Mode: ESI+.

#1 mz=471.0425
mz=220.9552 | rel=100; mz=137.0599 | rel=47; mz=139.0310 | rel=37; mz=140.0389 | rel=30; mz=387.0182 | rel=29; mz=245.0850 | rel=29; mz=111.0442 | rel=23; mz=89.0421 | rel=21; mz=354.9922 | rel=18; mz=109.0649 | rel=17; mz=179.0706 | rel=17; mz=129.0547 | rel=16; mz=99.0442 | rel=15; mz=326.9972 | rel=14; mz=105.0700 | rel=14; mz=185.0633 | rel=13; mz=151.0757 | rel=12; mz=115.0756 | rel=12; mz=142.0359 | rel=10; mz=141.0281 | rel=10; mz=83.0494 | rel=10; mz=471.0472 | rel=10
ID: By mass alone: 151.0757 C9H11O2+, 129.0547 C6H9O3+, 115.0756 C6H11O2+, 111.0442 C6H7O2+, 109.0649 C7H9O+, 105.0700 C8H9+, 99.0442 C5H7O2+, 83.0494 C5H7O+. RT 422 s.

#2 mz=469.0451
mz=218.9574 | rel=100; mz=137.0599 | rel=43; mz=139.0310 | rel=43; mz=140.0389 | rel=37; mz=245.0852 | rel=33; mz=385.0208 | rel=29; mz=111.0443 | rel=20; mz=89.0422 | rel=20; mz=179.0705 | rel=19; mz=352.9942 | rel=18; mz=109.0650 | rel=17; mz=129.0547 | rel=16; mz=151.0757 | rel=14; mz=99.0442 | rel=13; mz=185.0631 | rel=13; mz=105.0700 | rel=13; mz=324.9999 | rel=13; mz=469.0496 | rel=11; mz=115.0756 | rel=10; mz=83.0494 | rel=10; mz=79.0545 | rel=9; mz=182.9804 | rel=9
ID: By mass alone: 151.0757 C9H11O2+, 129.0547 C6H9O3+, 115.0756 C6H11O2+, 111.0443 C6H7O2+, 109.0650 C7H9O+, 105.0700 C8H9+, 99.0442 C5H7O2+, 83.0494 C5H7O+, 79.0545 C6H7+. RT 425 s.

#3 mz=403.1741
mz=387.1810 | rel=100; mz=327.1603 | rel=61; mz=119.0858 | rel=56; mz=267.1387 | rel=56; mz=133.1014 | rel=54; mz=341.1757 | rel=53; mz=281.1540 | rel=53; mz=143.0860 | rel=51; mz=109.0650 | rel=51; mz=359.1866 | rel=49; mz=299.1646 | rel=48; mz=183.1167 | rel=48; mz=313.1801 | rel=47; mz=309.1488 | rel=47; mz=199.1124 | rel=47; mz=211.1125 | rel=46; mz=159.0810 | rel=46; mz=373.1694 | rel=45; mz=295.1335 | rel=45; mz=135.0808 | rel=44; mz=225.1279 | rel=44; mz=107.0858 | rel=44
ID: Reads as metal adduct ion. RT 423 s.

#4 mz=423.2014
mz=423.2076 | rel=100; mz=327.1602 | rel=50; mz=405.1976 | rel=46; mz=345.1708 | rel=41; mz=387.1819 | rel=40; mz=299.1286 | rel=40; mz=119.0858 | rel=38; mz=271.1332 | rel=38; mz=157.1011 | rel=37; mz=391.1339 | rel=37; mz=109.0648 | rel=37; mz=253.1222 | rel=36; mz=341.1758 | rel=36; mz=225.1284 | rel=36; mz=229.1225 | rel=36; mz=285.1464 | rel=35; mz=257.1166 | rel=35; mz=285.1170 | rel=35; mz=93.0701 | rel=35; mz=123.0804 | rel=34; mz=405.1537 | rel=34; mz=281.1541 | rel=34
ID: C22H31O8+; most likely C22H30O8 as [M+H]+. No structure assigned. Likely class: Prenol lipids. RT 408 s.
Peaks: 387.1819 C22H27O6+; 345.1708 C20H25O5+; 341.1758 C21H25O4+; 327.1602 C20H23O4+; 281.1541 C19H21O2+; 271.1332 C17H19O3+; 257.1166 C16H17O3+; 229.1225 C15H17O2+; 225.1284 C16H17O+; 157.1011 C12H13+; 123.0804 C8H11O+; 119.0858 C9H11+; 109.0648 C7H9O+; 93.0701 C7H9+

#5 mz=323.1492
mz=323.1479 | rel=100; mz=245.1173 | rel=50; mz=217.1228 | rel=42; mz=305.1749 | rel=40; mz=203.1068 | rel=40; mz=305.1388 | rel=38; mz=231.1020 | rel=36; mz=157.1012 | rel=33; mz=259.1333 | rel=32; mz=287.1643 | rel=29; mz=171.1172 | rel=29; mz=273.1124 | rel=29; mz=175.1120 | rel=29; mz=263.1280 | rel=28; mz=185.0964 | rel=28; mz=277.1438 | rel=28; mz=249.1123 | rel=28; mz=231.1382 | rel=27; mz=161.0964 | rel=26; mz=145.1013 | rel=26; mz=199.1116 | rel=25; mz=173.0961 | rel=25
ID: C17H23O6+; most likely C17H22O6 as [M+H]+. No structure assigned. RT 409 s.
Peaks: 323.1479 C17H23O6+ (precursor); 305.1388 C17H21O5+; 277.1438 C16H21O4+; 273.1124 C16H17O4+; 263.1280 C15H19O4+; 259.1333 C16H19O3+; 249.1123 C14H17O4+; 245.1173 C15H17O3+; 231.1382 C15H19O2+; 231.1020 C14H15O3+; 217.1228 C14H17O2+; 203.1068 C13H15O2+; 199.1116 C14H15O+; 185.0964 C13H13O+; 175.1120 C12H15O+; 173.0961 C12H13O+; 171.1172 C13H15+; 161.0964 C11H13O+; 157.1012 C12H13+

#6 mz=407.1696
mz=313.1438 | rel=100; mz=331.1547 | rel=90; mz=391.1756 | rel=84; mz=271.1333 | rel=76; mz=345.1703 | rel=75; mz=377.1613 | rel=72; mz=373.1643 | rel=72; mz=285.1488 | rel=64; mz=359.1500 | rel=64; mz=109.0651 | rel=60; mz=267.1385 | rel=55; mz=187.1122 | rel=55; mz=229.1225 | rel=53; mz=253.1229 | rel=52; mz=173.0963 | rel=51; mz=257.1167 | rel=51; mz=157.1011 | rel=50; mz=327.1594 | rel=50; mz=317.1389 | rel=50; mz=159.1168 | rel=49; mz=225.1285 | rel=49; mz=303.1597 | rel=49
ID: Tentative composition C21H27O8+. RT 413 s.
Peaks: 359.1500 C20H23O6+; 345.1703 C20H25O5+; 331.1547 C19H23O5+; 327.1594 C20H23O4+; 317.1389 C18H21O5+; 313.1438 C19H21O4+; 303.1597 C18H23O4+; 285.1488 C18H21O3+; 271.1333 C17H19O3+; 267.1385 C18H19O2+; 257.1167 C16H17O3+; 253.1229 C17H17O2+; 229.1225 C15H17O2+; 225.1285 C16H17O+; 187.1122 C13H15O+; 173.0963 C12H13O+; 159.1168 C12H15+; 157.1011 C12H13+; 109.0651 C7H9O+

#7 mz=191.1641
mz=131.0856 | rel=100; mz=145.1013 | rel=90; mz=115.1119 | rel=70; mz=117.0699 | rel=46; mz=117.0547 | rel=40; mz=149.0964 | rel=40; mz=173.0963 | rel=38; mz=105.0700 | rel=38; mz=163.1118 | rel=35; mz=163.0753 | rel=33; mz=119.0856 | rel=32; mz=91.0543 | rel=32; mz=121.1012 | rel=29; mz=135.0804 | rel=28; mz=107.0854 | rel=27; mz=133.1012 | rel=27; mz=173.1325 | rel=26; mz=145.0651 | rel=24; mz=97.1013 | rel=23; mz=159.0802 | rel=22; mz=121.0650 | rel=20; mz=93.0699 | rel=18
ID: Tentative composition C10H23O3+. Much of the strong signal is not assigned to this ion. RT 413 s.

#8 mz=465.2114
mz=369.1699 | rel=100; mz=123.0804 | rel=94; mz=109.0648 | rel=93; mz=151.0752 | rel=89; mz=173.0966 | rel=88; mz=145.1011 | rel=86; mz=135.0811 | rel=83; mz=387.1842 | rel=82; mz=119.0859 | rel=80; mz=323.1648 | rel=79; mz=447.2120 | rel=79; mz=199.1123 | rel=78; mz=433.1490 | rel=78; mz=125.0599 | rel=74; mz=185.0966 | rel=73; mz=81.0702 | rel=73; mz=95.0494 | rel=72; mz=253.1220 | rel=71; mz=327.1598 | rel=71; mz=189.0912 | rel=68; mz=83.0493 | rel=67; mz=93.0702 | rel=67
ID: C24H33O9+; most likely C24H32O9 as [M+H]+. No structure assigned. This scan alone may not settle the call. RT 413 s.
Peaks: 369.1699 C22H25O5+; 327.1598 C20H23O4+; 323.1648 C21H23O3+; 253.1220 C17H17O2+; 199.1123 C14H15O+; 189.0912 C12H13O2+; 185.0966 C13H13O+; 173.0966 C12H13O+; 151.0752 C9H11O2+; 135.0811 C9H11O+; 125.0599 C7H9O2+; 123.0804 C8H11O+; 119.0859 C9H11+; 109.0648 C7H9O+; 95.0494 C6H7O+; 93.0702 C7H9+; 83.0493 C5H7O+; 81.0702 C6H9+

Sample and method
Source given for the study: environmental samples
Mass spectrometer: Q Exactive
Study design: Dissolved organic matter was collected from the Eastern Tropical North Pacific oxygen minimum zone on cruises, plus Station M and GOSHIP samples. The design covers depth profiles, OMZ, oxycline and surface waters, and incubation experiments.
Setting: Station M
Extract: solid phase extraction (PPL), methanol
Method: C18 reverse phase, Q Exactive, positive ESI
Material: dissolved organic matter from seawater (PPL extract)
Study: Lab ETNP 2017 and 2018
Keywords: DOM, marine metabolomes
MassIVE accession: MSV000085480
